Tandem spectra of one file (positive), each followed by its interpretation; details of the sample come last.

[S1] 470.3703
(74.097 7) (C4H12N+)
(100.112 12) (C6H14N+)
(130.159 11) (C8H20N+)
(209.165 14) (C12H21N2O+)
(210.150 12) (C12H20NO2+)
(343.154 5)
(353.138 5)
(371.150 7)
(389.122 5)
(389.164 8)
(399.142 8)
(407.132 4)
(417.155 12)
(435.122 7)
(435.173 13)
(435.332 19) (C24H43N4O3+)
(453.135 5)
(453.343 100) (C24H45N4O4+)
Best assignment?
Tentatively O=C1CCCCC(=O)NCCCCCCNC(=O)CCCCC(=O)NCCCCCCN1 or a related isomer (C24H44N4O4, [M+NH4]+). RT 3.7 min.
Ranked candidates for C24H44N4O4 [M+NH4]+: O=C1CCCCC(=O)NCCCCCCNC(=O)CCCCC(=O)NCCCCCCN1 (32%); not listed (68%)

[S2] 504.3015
(59.049 20) (C3H7O+)
(73.028 36) (C3H5O2+)
(87.044 8) (C4H7O2+)
(89.060 74) (C4H9O2+ (*CCOCCO))
(103.039 4)
(117.055 100) (C5H9O3+)
(130.159 4)
(131.070 3)
(133.086 45) (C6H13O3+ (*CCOCCOCCO))
(161.081 11) (C7H13O4+)
(177.112 16) (C8H17O4+ (*CCOCCOCCOCCO))
(205.107 4) (C9H17O5+)
(221.139 3)
(249.133 3)
(459.280 4)
(487.274 11) (C21H43O12+)
(504.303 3) (C21H46NO12+ precursor)
What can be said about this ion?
[M+NH4]+ of C21H42O12, probably COC(=O)COCCOCCOCCOCCOCCOCCOCCOCCOCCO. Class: Carboxylic acids and derivatives. RT 3.8 min.
Ranked candidates for C21H42O12 [M+NH4]+: COC(=O)COCCOCCOCCOCCOCCOCCOCCOCCOCCO (77%); not listed (23%)

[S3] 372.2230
(59.049 17) (C3H7O+)
(74.096 3)
(87.044 4) (C4H7O2+)
(89.060 36) (C4H9O2+ (*CCOCCO))
(100.112 7)
(117.055 100) (C5H9O3+)
(133.086 26) (C6H13O3+ (*CCOCCOCCO))
(161.081 10) (C7H13O4+)
(177.112 8) (C8H17O4+ (*CCOCCOCCOCCO))
(273.112 5)
(291.122 7)
(309.133 4)
(319.117 8)
(337.091 5)
(337.127 14)
(355.101 3)
(355.138 6)
(355.195 18) (C15H31O9+)
Best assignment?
[M+NH4]+ of C15H30O9, probably COC(=O)COCCOCCOCCOCCOCCOCCO. Class: Carboxylic acids and derivatives. RT 3.5 min.
Ranked candidates for C15H30O9 [M+NH4]+: COC(=O)COCCOCCOCCOCCOCCOCCO (70%); O=C(O)CCOCCOCCOCCOCCOCCOCCO (5%); not listed (25%)

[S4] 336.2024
(95.086 10) (C7H11+)
(97.065 100) (C6H9O+)
(99.044 9) (C5H7O2+)
(101.060 21) (C5H9O2+)
(109.065 15) (C7H9O+)
(111.044 9) (C6H7O2+)
(115.076 16) (C6H11O2+)
(117.055 19) (C5H9O3+)
(123.081 12) (C8H11O+)
(125.060 7) (C7H9O2+)
(127.075 12) (C7H11O2+)
(137.096 8) (C9H13O+)
(169.086 28) (C9H13O3+)
(177.127 9) (C12H17O+)
(195.138 19) (C12H19O2+)
(223.133 21) (C13H19O3+)
(241.143 9) (C13H21O4+)
(318.138 8)
What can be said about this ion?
Likely formula C15H26O7 ([M+NH4]+, ion C15H30NO7+). RT 3.7 min.

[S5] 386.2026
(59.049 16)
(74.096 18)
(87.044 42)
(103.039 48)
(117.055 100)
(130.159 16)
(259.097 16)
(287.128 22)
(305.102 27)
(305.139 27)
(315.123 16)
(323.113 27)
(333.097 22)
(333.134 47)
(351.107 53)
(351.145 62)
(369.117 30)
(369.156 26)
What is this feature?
Tentatively COC(=O)COCCOCCOCCOCCOCCOCC(=O)O or a related isomer (C15H28O10, [M+NH4]+). Some main peaks are unassigned, so the spectrum may be mixed. RT 3.6 min.

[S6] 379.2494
(73.028 10) (C3H5O2+)
(80.055 17)
(87.044 8) (C4H7O2+)
(89.060 100)
(102.068 14)
(124.081 10)
(133.086 64)
(146.094 4)
(155.099 10)
(177.112 25)
(199.125 10)
(221.138 11)
(315.122 4)
(315.159 4)
(343.153 4)
(361.128 6)
(361.165 6)
(362.222 11)
What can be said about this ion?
Ion formula probably C22H35O5+. RT 3.8 min.

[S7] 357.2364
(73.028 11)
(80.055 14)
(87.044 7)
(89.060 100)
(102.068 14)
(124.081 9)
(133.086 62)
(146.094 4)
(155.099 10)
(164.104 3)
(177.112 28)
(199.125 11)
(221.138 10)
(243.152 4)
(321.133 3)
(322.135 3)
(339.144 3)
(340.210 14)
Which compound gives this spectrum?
Neutral losses: NH3 to 340.210. Fragments with one fitting formula: 89.060 C4H9O2+, 87.044 C4H7O2+, 73.028 C3H5O2+. Often a marker: 89.060 (polyethylene glycol unit); isomers are possible. RT 3.8 min.

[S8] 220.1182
(58.065 9) (C3H8N+)
(97.065 63) (C6H9O+)
(111.044 6) (C6H7O2+)
(115.076 93) (C6H11O2+)
(125.060 17) (C7H9O2+)
(133.065 12)
(133.101 7)
(143.070 45) (C7H11O3+)
(157.086 18) (C8H13O3+)
(161.060 15)
(161.096 95)
(174.091 9)
(179.070 9)
(185.081 7) (C9H13O4+)
(192.100 20)
(202.084 25)
(202.122 100)
(203.091 8) (C9H15O5+)
Which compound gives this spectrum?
Ion formula probably C9H18NO5+. RT 3.5 min.

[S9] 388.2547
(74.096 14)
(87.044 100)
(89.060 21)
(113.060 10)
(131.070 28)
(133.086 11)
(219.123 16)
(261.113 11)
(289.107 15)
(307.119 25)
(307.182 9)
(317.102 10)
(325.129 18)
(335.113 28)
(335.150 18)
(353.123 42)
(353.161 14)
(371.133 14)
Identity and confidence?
Ion formula C16H38NO9+; adduct and structure open. This scan alone may not settle the call. Some main peaks are unassigned, so the spectrum may be mixed. RT 3.6 min.

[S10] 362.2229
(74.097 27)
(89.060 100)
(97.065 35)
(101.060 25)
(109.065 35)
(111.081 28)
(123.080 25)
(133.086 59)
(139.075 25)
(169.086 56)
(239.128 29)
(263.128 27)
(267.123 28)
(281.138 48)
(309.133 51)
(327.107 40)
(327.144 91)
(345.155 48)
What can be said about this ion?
Fragments with one fitting formula: 89.060 C4H9O2+, 74.097 C4H12N+. Often a marker: 89.060 (polyethylene glycol unit); isomers are possible. RT 3.8 min.

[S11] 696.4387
(73.065 2)
(87.044 15) (C4H7O2+)
(89.060 100) (C4H9O2+ (*CCOCCO))
(117.091 2)
(131.070 5) (C6H11O3+)
(133.086 60) (C6H13O3+ (*CCOCCOCCO))
(175.096 3)
(177.112 19) (C8H17O4+ (*CCOCCOCCOCCO))
(221.138 3)
(679.412 5) (C30H63O16+)
(696.436 2) (C30H66NO16+ precursor)
What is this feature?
[M+NH4]+ of C30H62O16, probably HO-PEG15-OH, OCCOCCOCCOCCOCCOCCOCCOCCOCCOCCOCCOCCOCCOCCOCCO. Class: Organooxygen compounds. RT 3.8 min.
Ranked candidates for C30H62O16 [M+NH4]+: HO-PEG15-OH, OCCOCCOCCOCCOCCOCCOCCOCCOCCOCCOCCOCCOCCOCCOCCO (89%); not listed (11%)

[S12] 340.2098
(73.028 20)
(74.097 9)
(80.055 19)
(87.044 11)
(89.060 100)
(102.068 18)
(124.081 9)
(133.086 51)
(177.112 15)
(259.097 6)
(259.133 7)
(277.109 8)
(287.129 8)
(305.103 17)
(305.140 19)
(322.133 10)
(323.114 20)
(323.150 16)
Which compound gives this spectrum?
Fragments with one fitting formula: 89.060 C4H9O2+, 87.044 C4H7O2+, 74.097 C4H12N+, 73.028 C3H5O2+. Often a marker: 89.060 (polyethylene glycol unit); isomers are possible. RT 3.7 min.

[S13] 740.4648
(73.065 3)
(87.044 18) (C4H7O2+)
(89.060 100) (C4H9O2+ (*CCOCCO))
(107.070 2)
(131.070 5) (C6H11O3+)
(133.086 60) (C6H13O3+ (*CCOCCOCCO))
(175.097 3)
(177.112 19) (C8H17O4+ (*CCOCCOCCOCCO))
(221.138 4) (C10H21O5+ (*CCOCCOCCOCCOCCO))
(723.437 5) (C32H67O17+)
(740.465 2) (C32H70NO17+ precursor)
Best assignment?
[M+NH4]+ of C32H66O17, probably HO-PEG16-OH, OCCOCCOCCOCCOCCOCCOCCOCCOCCOCCOCCOCCOCCOCCOCCOCCO. Class: Organooxygen compounds. RT 3.8 min.
Ranked candidates for C32H66O17 [M+NH4]+: HO-PEG16-OH, OCCOCCOCCOCCOCCOCCOCCOCCOCCOCCOCCOCCOCCOCCOCCOCCO (84%); not listed (16%)

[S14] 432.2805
(87.044 5) (C4H7O2+)
(89.060 100) (C4H9O2+ (*CCOCCO))
(131.070 2)
(133.086 65) (C6H13O3+ (*CCOCCOCCO))
(177.112 20) (C8H17O4+ (*CCOCCOCCOCCO))
(221.139 5) (C10H21O5+ (*CCOCCOCCOCCOCCO))
(371.229 2)
(415.254 26) (C18H39O10+)
Annotation?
[M+NH4]+ of C18H38O10, probably Nonaethylene glycol, OCCOCCOCCOCCOCCOCCOCCOCCOCCO. RT 3.3 min.
Ranked candidates for C18H38O10 [M+NH4]+: Nonaethylene glycol, OCCOCCOCCOCCOCCOCCOCCOCCOCCO (88%); not listed (12%)

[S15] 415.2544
(87.044 6) (C4H7O2+)
(89.060 100) (C4H9O2+ (*CCOCCO))
(130.159 5)
(133.086 56) (C6H13O3+ (*CCOCCOCCO))
(135.081 2)
(177.112 14) (C8H17O4+ (*CCOCCOCCOCCO))
(333.097 3)
(333.135 3)
(334.099 3)
(334.139 3)
(351.108 3)
(362.131 4)
(379.139 2)
(380.104 3)
(380.144 6)
(398.113 2)
(398.152 2)
(415.255 5) (C18H39O10+ precursor)
Best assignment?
[M+H]+ of C18H38O10, probably Nonaethylene glycol, OCCOCCOCCOCCOCCOCCOCCOCCOCCO. Class: Organooxygen compounds. RT 3.3 min.
Ranked candidates for C18H38O10 [M+H]+: Nonaethylene glycol, OCCOCCOCCOCCOCCOCCOCCOCCOCCO (88%); not listed (12%)

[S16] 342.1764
(59.049 15) (C3H7O+)
(87.044 3)
(103.039 29) (C4H7O3+)
(103.076 8) (C5H11O2+)
(117.055 100) (C5H9O3+)
(147.065 2)
(161.081 5) (C7H13O4+)
(205.107 2)
(261.112 3)
(267.144 4) (C11H23O7+)
(289.106 3)
(307.117 5)
(325.124 2)
(325.151 3)
Best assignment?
Tentatively COC(=O)COCCOCCOCCOCCOCC(=O)O (C13H24O9, [M+NH4]+). Class: Carboxylic acids and derivatives. RT 3.4 min.
Ranked candidates for C13H24O9 [M+NH4]+: COC(=O)COCCOCCOCCOCCOCC(=O)O (59%); not listed (41%)

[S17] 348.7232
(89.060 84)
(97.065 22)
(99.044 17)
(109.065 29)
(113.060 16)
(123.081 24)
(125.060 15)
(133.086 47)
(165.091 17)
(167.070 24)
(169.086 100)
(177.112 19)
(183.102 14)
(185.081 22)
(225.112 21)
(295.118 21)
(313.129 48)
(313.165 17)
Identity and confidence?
Fragments with one fitting formula: 89.060 C4H9O2+. Often a marker: 89.060 (polyethylene glycol unit); isomers are possible. RT 3.8 min.

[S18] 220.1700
(58.065 10) (C3H8N+)
(69.070 3)
(75.044 4)
(83.086 4)
(95.086 3)
(107.086 4)
(111.081 3)
(111.117 3)
(121.101 16) (C9H13+)
(123.081 7) (C8H11O+)
(129.091 11)
(139.112 9) (C9H15O+)
(149.096 14) (C10H13O+)
(161.096 100) (C11H13O+)
(167.107 58)
(185.117 18)
(203.128 4)
(220.170 73) (C14H22NO+ precursor)
Best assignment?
Ion formula probably C14H22NO+. RT 3.1 min.

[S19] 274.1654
(99.044 5) (C5H7O2+)
(101.060 100) (C5H9O2+)
(111.044 35) (C6H7O2+)
(135.080 4) (C9H11O+)
(139.075 4) (C8H11O2+)
(151.075 10)
(153.055 11)
(155.107 4) (C9H15O2+)
(169.086 5) (C9H13O3+)
(179.070 7) (C10H11O3+)
(181.086 23) (C10H13O3+)
(193.086 8) (C11H13O3+)
(199.096 26) (C10H15O4+)
(203.070 11)
(211.097 10) (C11H15O4+)
(221.081 14)
(239.092 89)
(257.102 13)
What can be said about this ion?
Ion formula probably C13H24NO5+. RT 3.4 min.

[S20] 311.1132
(159.081 32) (C11H11O+)
(173.096 30) (C12H13O+)
(177.091 40) (C11H13O2+)
(187.075 30) (C12H11O2+)
(201.091 40) (C13H13O2+)
(203.107 26) (C13H15O2+)
(205.086 50) (C12H13O3+)
(219.102 47) (C13H15O3+)
(229.086 34) (C14H13O3+)
(233.080 31) (C13H13O4+)
(247.096 80) (C14H15O4+)
(251.090 28) (C13H15O5+)
(265.108 68) (C14H17O5+)
(267.146 26)
(275.092 58) (C15H15O5+)
(293.104 100) (C15H17O6+)
(293.142 27)
(311.114 94) (C15H19O7+ precursor)
What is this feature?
Likely formula C15H18O7 ([M+H]+, ion C15H19O7+). RT 3.2 min.

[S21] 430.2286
(59.049 18) (C3H7O+)
(87.044 6) (C4H7O2+)
(89.060 5) (C4H9O2+)
(103.039 47) (C4H7O3+)
(103.076 8) (C5H11O2+)
(117.055 100) (C5H9O3+ (*CCOCC(=O)OC))
(130.159 4)
(133.086 3)
(147.065 5) (C6H11O4+)
(161.081 10) (C7H13O4+ (*CCOCCOCC(=O)OC))
(249.134 3)
(349.127 5)
(367.138 3)
(377.121 4)
(377.160 4)
(395.132 7)
(413.198 4)
(430.224 3) (C17H36NO11+ precursor)
Best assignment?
[M+NH4]+ of C17H32O11, probably COC(=O)COCCOCCOCCOCCOCCOCCOCC(=O)O. Class: Carboxylic acids and derivatives. RT 3.7 min.
Ranked candidates for C17H32O11 [M+NH4]+: COC(=O)COCCOCCOCCOCCOCCOCCOCC(=O)O (72%); not listed (28%)

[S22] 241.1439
(107.086 29) (C8H11+)
(109.065 36) (C7H9O+)
(119.086 32) (C9H11+)
(121.101 84) (C9H13+)
(123.081 97) (C8H11O+)
(135.080 47) (C9H11O+)
(139.075 24) (C8H11O2+)
(139.112 28) (C9H15O+)
(149.096 31) (C10H13O+)
(153.091 29) (C9H13O2+)
(163.075 40) (C10H11O2+)
(163.112 39) (C11H15O+)
(177.091 59) (C11H13O2+)
(181.086 67) (C10H13O3+)
(183.101 100) (C10H15O3+)
(195.101 63) (C11H15O3+)
(205.086 37)
(223.096 79)
What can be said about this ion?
Likely formula C13H20O4 ([M+H]+, ion C13H21O4+). RT 3.3 min.

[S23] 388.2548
(74.097 5)
(89.060 100) (C4H9O2+)
(130.159 23)
(133.086 63) (C6H13O3+)
(177.112 21) (C8H17O4+)
(289.107 11)
(307.081 6)
(307.118 14)
(317.102 8)
(325.091 6)
(325.128 7)
(335.076 6)
(335.112 17)
(335.150 7)
(353.086 11)
(353.123 23)
(371.133 8)
(371.228 36) (C16H35O9+)
Identity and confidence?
Ion formula probably C16H38NO9+. RT 3.2 min.

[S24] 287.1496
(101.060 74) (C5H9O2+)
(103.039 57) (C4H7O3+)
(109.065 57) (C7H9O+)
(111.044 40) (C6H7O2+)
(121.101 48) (C9H13+)
(123.081 36) (C8H11O+)
(125.060 31) (C7H9O2+)
(127.075 100) (C7H11O2+)
(139.112 59) (C9H15O+)
(165.091 48) (C10H13O2+)
(167.107 34) (C10H15O2+)
(169.086 84) (C9H13O3+)
(177.068 35)
(181.086 27) (C10H13O3+)
(185.117 38) (C10H17O3+)
(223.097 40) (C12H15O4+)
(251.129 29) (C14H19O4+)
(269.103 29)
What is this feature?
Likely formula C14H22O6 ([M+H]+, ion C14H23O6+). RT 3.3 min.

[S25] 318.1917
(97.065 19) (C6H9O+)
(123.081 19) (C8H11O+)
(139.075 22) (C8H11O2+)
(177.091 22)
(191.106 22) (C12H15O2+)
(195.101 28)
(219.102 35) (C13H15O3+)
(223.097 21) (C12H15O4+)
(237.112 54) (C13H17O4+)
(247.097 24)
(255.087 19)
(255.123 48) (C13H19O5+)
(265.107 63)
(283.082 35)
(283.118 100)
(301.092 19)
(301.128 68)
(318.195 23) (C15H28NO6+ precursor)
Best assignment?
Ion formula probably C15H28NO6+. RT 3.5 min.

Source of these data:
Species named by the depositors: Cyanobacteria
Instrument: Q Exactive
Study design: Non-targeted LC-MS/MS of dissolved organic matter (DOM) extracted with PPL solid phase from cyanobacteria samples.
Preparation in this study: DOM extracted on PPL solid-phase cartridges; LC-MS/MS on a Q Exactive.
Material: dissolved organic matter PPL extract
Extract: PPL solid phase extraction
Project: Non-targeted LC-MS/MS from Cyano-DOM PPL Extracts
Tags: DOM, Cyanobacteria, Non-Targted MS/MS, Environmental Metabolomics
